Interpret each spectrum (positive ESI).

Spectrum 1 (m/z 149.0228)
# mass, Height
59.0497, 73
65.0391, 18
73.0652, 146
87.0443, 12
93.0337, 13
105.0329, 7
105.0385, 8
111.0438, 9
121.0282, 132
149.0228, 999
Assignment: The ion is C8H5O3+. May be an in-source fragment. It comes off at 8.0 min.

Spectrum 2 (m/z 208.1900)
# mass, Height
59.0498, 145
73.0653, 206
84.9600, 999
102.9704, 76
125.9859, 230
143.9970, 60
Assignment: Ion formula probably C10H26NO3+. This scan alone may not settle the call. Much of the strong signal is not assigned to this ion. It comes off at 7.9 min.

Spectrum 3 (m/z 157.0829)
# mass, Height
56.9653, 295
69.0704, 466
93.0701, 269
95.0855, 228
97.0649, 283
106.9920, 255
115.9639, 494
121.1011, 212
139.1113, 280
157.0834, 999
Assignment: Ion formula probably C6H14NaO3+. This scan alone may not settle the call. Much of the strong signal is not assigned to this ion. It comes off at 8.0 min.

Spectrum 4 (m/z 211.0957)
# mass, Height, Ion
59.0498, 230, C3H7O+ (C8H8O3 lost)
79.0546, 453, C6H7+ (C5H8O4 lost)
87.0443, 98, C4H7O2+ (C7H8O2 lost)
89.0601, 241, C4H9O2+ (C7H6O2 lost)
95.0857, 240, C7H11+ (C4H4O4 lost)
105.0335, 439, C7H5O+ (C4H10O3 lost)
109.1013, 212, C8H13+ (C3H2O4 lost)
129.0186, 118, C5H5O4+ (C6H10 lost)
135.1161, 99, 
149.0593, 999, C9H9O2+ (C2H6O2 lost)
Assignment: Tentatively 2-(2-Hydroxyethoxy)ethyl benzoate, O=C(OCCOCCO)c1ccccc1 or a related isomer (C11H14O4, [M+H]+). Class: Benzene and substituted derivatives. It comes off at 7.8 min.
Structure candidates for C11H14O4 [M+H]+, most likely first: 2-(2-Hydroxyethoxy)ethyl benzoate, O=C(OCCOCCO)c1ccccc1 0.28; not listed 0.72

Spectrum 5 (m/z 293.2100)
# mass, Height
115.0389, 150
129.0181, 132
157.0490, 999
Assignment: Ion formula probably C18H29O3+. This scan alone may not settle the call. Much of the strong signal is not assigned to this ion. It comes off at 7.9 min.

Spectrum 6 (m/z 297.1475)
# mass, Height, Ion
99.0807, 214, C6H11O+ (C13H10O2 lost)
107.0490, 490, C7H7O+ (C12H14O2 lost)
133.0643, 999, C9H9O+ (C10H12O2 lost)
149.0233, 191, C8H5O3+ (C11H16 lost)
199.0756, 179, C13H11O2+ (C6H10O lost)
211.0738, 364, 
223.0748, 403, C15H11O2+ (C4H10O lost)
237.0896, 646, 
279.1368, 548, C19H19O2+ (H2O lost)
297.1464, 414, precursor
Assignment: Likely formula C19H20O3 ([M+H]+, ion C19H21O3+). Class: Diarylheptanoids. It comes off at 7.8 min.

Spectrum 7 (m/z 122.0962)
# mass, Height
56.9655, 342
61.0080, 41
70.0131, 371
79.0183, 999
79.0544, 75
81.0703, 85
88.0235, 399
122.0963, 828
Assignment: The ion is C8H12N+. This scan alone may not settle the call. Much of the strong signal is not assigned to this ion. It comes off at 8.0 min.

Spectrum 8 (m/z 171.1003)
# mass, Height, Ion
69.0704, 720, C5H9+ (C4H6O3 lost)
72.0448, 739, 
89.0711, 999, 
107.0854, 383, C8H11+ (CH2O2 + H2O lost)
111.0801, 345, C7H11O+ (C2H4O2 lost)
125.0957, 489, C8H13O+ (CH2O2 lost)
130.0074, 522, 
130.9660, 736, 
153.0906, 393, C9H13O2+ (H2O lost)
171.0989, 525, 
Assignment: Likely formula C9H14O3 ([M+H]+, ion C9H15O3+). This scan alone may not settle the call. It comes off at 8.0 min.
Structure candidates for C9H14O3 [M+H]+, most likely first: 4-hydroxybut-2-enyl 2-methylbut-2-enoate, CC=C(C)C(=O)OCC=CCO 0.18; Myrotheciumone A, CC1C2CC(=O)OC2CC1(C)O 0.04; not listed 0.78

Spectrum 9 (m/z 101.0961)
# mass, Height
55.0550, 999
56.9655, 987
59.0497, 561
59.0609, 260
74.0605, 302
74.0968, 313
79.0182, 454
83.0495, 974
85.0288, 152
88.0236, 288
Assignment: Ion formula probably C6H13O+. This scan alone may not settle the call. Much of the strong signal is not assigned to this ion. It comes off at 7.8 min.

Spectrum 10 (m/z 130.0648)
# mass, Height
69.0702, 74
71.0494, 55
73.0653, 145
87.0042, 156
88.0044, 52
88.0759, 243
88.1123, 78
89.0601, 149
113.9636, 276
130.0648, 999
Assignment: Ion formula probably C9H8N+. The call may need more than this one scan. It comes off at 8.0 min.

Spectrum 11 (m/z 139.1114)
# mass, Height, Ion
56.9654, 999, 
69.0704, 330, C5H9+ (C4H6O lost)
79.0547, 204, C6H7+ (C3H8O lost)
81.0701, 198, C6H9+ (C3H6O lost)
83.0495, 772, C5H7O+ (C4H8 lost)
93.0701, 418, C7H9+ (C2H6O lost)
95.0857, 233, C7H11+ (C2H4O lost)
97.0650, 228, C6H9O+ (C3H6 lost)
121.1010, 384, C9H13+ (H2O lost)
139.1115, 525, precursor
Assignment: The ion is C9H15O+. It comes off at 7.8 min.

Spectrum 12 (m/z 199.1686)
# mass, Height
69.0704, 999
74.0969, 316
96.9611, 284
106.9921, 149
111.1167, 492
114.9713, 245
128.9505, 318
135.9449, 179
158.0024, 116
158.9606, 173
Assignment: Likely formula C12H22O2 ([M+H]+, ion C12H23O2+). It comes off at 7.9 min.

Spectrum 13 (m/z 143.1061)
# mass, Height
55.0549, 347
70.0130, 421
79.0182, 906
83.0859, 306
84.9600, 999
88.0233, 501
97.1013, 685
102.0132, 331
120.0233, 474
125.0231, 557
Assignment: Likely formula C8H14O2 ([M+H]+, ion C8H15O2+). Much of the strong signal is not assigned to this ion. It comes off at 7.9 min.

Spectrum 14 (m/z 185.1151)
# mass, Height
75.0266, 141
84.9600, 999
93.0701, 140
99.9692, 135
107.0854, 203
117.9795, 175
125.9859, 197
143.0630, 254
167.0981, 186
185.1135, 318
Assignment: No annotation. It comes off at 8.0 min.

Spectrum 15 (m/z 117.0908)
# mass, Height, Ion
58.0657, 299, 
59.0498, 999, C3H7O+ (C3H6O lost)
69.0338, 284, C4H5O+ (C2H8O lost)
72.0448, 420, 
73.0652, 344, C4H9O+ (C2H4O lost)
75.0263, 282, 
89.0601, 682, C4H9O2+ (C2H4 lost)
89.0794, 432, 
100.1120, 266, 
117.0914, 450, precursor
Assignment: Ion formula probably C6H13O2+. It comes off at 7.9 min.

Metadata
Listed for the study as a whole: Bacteria, Fungi
Instrument: Q Exactive Plus
Study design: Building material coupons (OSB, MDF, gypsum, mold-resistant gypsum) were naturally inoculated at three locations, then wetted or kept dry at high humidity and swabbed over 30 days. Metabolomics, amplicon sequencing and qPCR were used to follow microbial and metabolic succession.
Material: building material coupon swab
Setting: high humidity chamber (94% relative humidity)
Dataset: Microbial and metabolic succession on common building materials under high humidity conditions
Keywords: metabolomics, built environment
